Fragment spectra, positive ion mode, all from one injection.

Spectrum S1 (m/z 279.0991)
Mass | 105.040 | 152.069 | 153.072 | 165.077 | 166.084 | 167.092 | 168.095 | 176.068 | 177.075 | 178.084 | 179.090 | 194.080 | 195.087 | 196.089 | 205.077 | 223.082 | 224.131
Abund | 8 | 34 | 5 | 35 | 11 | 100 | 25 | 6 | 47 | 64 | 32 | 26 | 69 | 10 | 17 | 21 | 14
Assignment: Best ion formula, uncertain: C18H15O3+. This scan alone may not settle the call. Much of the strong signal is not assigned to this ion. Eluted at 419 s.

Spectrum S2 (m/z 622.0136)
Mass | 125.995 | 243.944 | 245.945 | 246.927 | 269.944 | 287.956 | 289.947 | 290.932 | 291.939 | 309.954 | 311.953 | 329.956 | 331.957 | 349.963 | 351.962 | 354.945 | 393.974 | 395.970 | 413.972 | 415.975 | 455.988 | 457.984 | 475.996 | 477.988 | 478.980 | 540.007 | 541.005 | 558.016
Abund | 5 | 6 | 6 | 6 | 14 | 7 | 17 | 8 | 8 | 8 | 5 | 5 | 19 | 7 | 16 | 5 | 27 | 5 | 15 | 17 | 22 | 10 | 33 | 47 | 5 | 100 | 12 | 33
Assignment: Likely inorganic or metal-containing ion. This scan alone may not settle the call. Estimated probability 0.63. Eluted at 804 s.

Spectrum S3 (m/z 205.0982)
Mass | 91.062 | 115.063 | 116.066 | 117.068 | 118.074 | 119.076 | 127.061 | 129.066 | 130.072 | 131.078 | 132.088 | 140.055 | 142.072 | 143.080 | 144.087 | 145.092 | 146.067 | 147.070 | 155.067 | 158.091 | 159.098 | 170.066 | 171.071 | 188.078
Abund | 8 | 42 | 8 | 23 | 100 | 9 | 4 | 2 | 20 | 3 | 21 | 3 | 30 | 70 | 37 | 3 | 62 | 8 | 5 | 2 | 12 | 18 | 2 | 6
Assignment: Composition C11H13N2O2+; not identified further. Eluted at 92 s.

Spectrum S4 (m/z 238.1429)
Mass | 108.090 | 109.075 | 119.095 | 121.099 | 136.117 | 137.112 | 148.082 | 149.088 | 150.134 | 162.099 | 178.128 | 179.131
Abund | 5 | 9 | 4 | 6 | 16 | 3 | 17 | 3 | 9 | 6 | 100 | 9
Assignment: Best ion formula, uncertain: C13H20NO3+. This scan alone may not settle the call. Much of the strong signal is not assigned to this ion. Eluted at 307 s.

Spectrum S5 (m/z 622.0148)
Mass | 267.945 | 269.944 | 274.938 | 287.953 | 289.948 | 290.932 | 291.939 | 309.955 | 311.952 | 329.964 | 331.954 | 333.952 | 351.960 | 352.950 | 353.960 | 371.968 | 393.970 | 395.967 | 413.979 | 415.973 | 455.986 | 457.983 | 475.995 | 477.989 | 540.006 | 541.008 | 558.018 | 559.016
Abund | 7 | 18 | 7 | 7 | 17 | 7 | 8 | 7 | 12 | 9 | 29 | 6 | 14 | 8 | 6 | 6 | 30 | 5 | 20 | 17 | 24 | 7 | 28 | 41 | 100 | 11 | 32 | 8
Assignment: Likely inorganic or metal-containing ion. This scan alone may not settle the call. Estimated probability 0.77. Eluted at 833 s.

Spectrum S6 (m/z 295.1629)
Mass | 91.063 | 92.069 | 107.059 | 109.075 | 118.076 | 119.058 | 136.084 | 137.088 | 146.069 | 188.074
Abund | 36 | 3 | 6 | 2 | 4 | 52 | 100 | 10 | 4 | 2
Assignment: Tentatively H-Tyr-Ile-OH, CCC(C)C(NC(=O)C(N)Cc1ccc(O)cc1)C(=O)O or a related isomer (C15H22N2O4, [M+H]+). This scan alone may not settle the call. Estimated probability 0.51. Eluted at 138 s.
Ranked candidates for C15H22N2O4 [M+H]+: H-Tyr-Ile-OH, CCC(C)C(NC(=O)C(N)Cc1ccc(O)cc1)C(=O)O: 0.20 | H-Tyr-Leu-OH, CC(C)CC(NC(=O)C(N)Cc1ccc(O)cc1)C(=O)O: 0.10 | other: 0.70

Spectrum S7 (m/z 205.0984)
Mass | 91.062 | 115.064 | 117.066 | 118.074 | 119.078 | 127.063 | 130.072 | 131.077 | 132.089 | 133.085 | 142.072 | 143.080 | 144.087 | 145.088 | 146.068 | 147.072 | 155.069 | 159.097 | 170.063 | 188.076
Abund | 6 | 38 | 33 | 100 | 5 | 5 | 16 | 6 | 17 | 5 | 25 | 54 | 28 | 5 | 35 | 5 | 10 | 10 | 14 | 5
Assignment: Composition C11H13N2O2+; not identified further. Eluted at 70 s.

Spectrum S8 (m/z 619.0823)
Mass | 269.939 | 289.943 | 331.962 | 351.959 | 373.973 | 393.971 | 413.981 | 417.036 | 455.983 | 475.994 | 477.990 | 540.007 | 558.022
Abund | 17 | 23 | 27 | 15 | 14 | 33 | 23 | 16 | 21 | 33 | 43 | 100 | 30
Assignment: Likely inorganic or metal-containing ion. Estimated probability 0.80. Eluted at 608 s.

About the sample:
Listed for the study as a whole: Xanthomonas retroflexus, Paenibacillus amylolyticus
Mass spectrometer: microTOF LC
Extract: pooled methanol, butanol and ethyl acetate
Medium: 50% tryptic soy agar
Time: 24 h
Study: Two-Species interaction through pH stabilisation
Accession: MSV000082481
